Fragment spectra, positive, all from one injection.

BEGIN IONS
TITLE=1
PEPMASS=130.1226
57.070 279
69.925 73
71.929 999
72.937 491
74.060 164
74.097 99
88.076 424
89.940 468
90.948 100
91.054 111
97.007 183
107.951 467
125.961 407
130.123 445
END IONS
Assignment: Tentative composition C7H16NO+. The call may need more than this one scan. Some main peaks are unassigned, so the spectrum may be mixed.

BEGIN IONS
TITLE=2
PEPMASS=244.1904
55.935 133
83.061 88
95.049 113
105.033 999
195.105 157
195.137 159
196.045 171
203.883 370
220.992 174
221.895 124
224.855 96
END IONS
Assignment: Tentatively Methyl dihydrojasmonate, CCCCCC1C(=O)CCC1CC(=O)OC (C13H22O3, [M+NH4]+).
Peak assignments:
- 195.137: C12H19O2+ (loss of CH7NO)
- 105.033: C7H5O+ (loss of C6H21NO2)
- 95.049: C6H7O+ (loss of C7H19NO2)
Candidates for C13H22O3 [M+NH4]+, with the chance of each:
- Methyl dihydrojasmonate, CCCCCC1C(=O)CCC1CC(=O)OC (0.51)
- not listed (0.49)

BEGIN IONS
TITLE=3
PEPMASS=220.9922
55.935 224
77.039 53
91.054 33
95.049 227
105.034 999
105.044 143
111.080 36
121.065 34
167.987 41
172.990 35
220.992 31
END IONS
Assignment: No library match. Formula: undetermined.

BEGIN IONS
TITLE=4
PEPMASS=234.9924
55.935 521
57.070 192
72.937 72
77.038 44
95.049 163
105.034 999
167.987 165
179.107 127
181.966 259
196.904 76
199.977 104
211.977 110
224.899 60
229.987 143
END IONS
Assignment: Likely inorganic or metal-containing ion.

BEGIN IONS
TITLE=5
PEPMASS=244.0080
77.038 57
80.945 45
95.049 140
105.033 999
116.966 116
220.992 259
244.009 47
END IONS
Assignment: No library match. Formula candidates: C8H6NO8+ 0.43.

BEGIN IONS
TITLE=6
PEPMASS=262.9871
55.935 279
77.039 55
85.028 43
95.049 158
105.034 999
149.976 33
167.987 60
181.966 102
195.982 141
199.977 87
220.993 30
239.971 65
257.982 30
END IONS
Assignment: Likely inorganic or metal-containing ion.

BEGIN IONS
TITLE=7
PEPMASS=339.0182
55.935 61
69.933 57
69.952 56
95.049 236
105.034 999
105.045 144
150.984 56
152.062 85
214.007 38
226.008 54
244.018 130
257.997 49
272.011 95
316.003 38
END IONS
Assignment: Probably not a sample metabolite as such: iron adduct ion, FeC16H13NO4+.

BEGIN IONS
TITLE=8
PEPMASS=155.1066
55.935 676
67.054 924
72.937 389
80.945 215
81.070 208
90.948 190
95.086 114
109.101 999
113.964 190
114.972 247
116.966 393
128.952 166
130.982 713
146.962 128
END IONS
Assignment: Likely formula C9H14O2 ([M+H]+, ion C9H15O2+). Some main peaks are unassigned, so the spectrum may be mixed.

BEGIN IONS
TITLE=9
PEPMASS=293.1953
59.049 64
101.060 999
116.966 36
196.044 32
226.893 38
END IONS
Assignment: Likely formula C14H28O6 ([M+H]+, ion C14H29O6+).
Peak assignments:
- 101.060: C5H9O2+ (loss of C9H20O4)
- 59.049: C3H7O+

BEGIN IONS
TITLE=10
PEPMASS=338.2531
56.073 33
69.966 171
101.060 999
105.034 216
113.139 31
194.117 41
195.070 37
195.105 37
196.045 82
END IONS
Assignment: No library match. Formula candidates: C16H36NO6+ 0.22. Small ions: 101.060 C5H9O2+.

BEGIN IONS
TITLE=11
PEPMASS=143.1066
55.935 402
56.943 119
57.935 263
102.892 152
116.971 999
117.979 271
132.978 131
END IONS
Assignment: Tentative composition C8H15O2+. Some main peaks are unassigned, so the spectrum may be mixed.

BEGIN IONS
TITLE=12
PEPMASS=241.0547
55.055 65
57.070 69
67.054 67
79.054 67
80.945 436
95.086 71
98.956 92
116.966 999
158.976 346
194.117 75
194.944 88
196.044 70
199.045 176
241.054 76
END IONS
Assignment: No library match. Formula: undetermined. Precursor loses C2H2O to 199.045. Small ions: 95.086 C7H11+, 79.054 C6H7+, 67.054 C5H7+, 57.070 C4H9+, 55.055 C4H7+.

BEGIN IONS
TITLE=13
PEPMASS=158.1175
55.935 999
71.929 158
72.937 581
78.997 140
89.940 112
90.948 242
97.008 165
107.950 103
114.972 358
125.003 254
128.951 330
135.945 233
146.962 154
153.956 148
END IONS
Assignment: Tentative composition C8H16NO2+. The call may need more than this one scan. Some main peaks are unassigned, so the spectrum may be mixed.

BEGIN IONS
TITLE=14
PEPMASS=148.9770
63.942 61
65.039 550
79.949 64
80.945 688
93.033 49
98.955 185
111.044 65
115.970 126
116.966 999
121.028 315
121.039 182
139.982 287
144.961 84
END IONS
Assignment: Likely inorganic or metal-containing ion.

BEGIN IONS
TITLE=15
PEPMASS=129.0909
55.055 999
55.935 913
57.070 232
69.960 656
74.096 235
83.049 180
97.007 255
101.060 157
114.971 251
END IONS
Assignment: Likely formula C7H12O2 ([M+H]+, ion C7H13O2+). Some main peaks are unassigned, so the spectrum may be mixed.

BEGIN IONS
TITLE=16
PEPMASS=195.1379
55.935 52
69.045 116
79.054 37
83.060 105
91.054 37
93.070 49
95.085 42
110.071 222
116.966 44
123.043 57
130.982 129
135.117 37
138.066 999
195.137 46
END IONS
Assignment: Tentative composition C12H19O2+. The call may need more than this one scan.

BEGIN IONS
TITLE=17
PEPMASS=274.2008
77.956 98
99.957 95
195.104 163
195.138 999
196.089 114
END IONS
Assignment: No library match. Formula candidates: C14H28NO4+ 0.17.

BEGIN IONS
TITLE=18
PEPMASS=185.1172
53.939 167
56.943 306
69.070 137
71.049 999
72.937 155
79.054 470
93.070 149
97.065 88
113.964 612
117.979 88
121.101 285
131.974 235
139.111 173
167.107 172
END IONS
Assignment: Likely formula C10H16O3 ([M+H]+, ion C10H17O3+).
Peak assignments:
- 167.107: C10H15O2+ (loss of H2O)
- 139.111: C9H15O+ (loss of CH2O2)
- 121.101: C9H13+ (loss of CH2O2 + H2O)
- 97.065: C6H9O+ (loss of C4H8O2)
- 93.070: C7H9+ (loss of C3H8O3)
- 79.054: C6H7+ (loss of C4H10O3)
- 71.049: C4H7O+ (loss of C6H10O2)
- 69.070: C5H9+ (loss of C5H8O3)

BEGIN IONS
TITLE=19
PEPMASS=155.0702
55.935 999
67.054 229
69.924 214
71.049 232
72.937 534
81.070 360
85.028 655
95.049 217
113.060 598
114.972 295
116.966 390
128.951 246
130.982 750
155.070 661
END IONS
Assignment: Tentative composition C8H11O3+. Some main peaks are unassigned, so the spectrum may be mixed.

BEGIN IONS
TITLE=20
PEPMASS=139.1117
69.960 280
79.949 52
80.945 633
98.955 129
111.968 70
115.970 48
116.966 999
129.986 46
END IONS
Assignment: Tentative composition C9H15O+. The call may need more than this one scan. Some main peaks are unassigned, so the spectrum may be mixed.

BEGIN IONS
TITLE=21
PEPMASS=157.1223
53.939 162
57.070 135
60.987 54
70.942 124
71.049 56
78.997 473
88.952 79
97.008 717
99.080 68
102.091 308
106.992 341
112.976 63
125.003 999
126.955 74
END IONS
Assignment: Likely formula C9H16O2 ([M+H]+, ion C9H17O2+). Some main peaks are unassigned, so the spectrum may be mixed.

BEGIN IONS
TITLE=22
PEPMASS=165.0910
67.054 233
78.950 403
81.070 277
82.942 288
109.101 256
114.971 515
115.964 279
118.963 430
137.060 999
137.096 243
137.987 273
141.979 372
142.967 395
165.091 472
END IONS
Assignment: The ion is C10H13O2+.

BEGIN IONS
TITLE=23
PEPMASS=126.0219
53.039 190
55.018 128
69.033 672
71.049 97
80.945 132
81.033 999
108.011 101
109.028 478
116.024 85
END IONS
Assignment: Tentative composition C2H8NO3S+. The call may need more than this one scan. Some main peaks are unassigned, so the spectrum may be mixed.

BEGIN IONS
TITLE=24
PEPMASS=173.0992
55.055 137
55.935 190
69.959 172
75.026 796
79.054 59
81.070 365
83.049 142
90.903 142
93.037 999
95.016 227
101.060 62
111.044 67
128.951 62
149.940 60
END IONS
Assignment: Tentative composition C9H17OS+.
Peak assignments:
- 93.037: C3H9OS+ (loss of C6H8)
- 83.049: C5H7O+ (loss of C4H10S)
- 81.070: C6H9+ (loss of C3H8OS)
- 79.054: C6H7+ (loss of C3H10OS)
- 75.026: C3H7S+ (loss of C6H10O)
- 55.055: C4H7+ (loss of C5H10OS)

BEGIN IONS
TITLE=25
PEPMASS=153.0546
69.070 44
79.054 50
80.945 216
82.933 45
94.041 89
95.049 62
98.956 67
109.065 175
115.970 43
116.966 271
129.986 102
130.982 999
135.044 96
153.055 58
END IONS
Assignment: Likely formula C8H8O3 ([M+H]+, ion C8H9O3+). Some main peaks are unassigned, so the spectrum may be mixed.

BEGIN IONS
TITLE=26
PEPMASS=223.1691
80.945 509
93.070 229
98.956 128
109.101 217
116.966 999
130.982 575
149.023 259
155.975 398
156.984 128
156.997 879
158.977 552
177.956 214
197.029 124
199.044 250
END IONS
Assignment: Tentative composition C14H23O2+. Some main peaks are unassigned, so the spectrum may be mixed.

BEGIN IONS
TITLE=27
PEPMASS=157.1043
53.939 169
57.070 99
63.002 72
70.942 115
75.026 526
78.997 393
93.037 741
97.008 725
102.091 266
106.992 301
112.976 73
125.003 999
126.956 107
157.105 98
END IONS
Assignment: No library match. Formula: undetermined. Small ions: 57.070 C4H9+.

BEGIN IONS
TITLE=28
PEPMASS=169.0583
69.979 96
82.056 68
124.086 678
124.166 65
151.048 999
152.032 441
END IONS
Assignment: Likely Glutamine, NC(=O)CCC(N)C(=O)O (C5H10N2O3, [M+Na]+). Likely class: Carboxylic acids and derivatives.
Peak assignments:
- 152.032: C5H7NNaO3+ (loss of NH3)
- 151.048: C5H8N2NaO2+ (loss of H2O)
Candidates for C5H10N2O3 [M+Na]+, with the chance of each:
- Glutamine, NC(=O)CCC(N)C(=O)O (0.80)
- not listed (0.20)

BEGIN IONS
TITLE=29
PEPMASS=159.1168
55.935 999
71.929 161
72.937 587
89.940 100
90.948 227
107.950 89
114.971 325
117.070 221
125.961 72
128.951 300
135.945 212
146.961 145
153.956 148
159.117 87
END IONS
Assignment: Likely inorganic or metal-containing ion.
